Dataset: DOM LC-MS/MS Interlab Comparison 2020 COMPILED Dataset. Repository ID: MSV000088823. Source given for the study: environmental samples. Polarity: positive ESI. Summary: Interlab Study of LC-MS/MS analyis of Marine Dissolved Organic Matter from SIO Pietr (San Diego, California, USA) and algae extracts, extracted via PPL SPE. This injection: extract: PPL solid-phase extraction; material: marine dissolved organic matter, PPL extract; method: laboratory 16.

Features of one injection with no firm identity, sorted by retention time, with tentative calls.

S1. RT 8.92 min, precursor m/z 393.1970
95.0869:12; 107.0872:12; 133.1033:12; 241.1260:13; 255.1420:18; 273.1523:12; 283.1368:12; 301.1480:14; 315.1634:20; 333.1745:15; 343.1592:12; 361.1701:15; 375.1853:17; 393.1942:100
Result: Probably not a sample metabolite as such: calcium adduct ion, CaC15H35N3O4S+. (p = 0.62)

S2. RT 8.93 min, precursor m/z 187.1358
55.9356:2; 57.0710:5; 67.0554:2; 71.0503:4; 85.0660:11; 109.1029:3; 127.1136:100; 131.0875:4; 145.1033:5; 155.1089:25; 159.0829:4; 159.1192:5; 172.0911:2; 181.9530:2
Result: Losses from the precursor: CH4O to 155.1089, C2H4O2 to 127.1136. No confident formula. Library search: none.

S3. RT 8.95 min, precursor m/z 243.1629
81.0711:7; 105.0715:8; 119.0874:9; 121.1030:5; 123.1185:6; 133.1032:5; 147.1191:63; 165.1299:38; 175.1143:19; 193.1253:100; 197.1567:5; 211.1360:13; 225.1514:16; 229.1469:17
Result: Losses from the precursor: H2O to 225.1514, CH4O to 211.1360. No confident formula. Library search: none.
